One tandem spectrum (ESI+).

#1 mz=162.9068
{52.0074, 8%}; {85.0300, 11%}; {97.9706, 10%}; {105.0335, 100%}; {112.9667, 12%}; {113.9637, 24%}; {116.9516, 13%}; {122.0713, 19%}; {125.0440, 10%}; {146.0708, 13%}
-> Likely inorganic or metal-containing ion. This scan alone may not settle the call. RT = 8.5 min

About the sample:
Organism or sample type: Homo sapiens
Instrument: Q Exactive
Study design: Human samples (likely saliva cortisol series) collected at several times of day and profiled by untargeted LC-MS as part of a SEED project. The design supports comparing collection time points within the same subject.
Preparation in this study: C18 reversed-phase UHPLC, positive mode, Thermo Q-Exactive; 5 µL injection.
Sample: time: waking; method: C18 reversed-phase, positive mode, Q Exactive
Study: SEED - - part 1 Jan 2018
Repository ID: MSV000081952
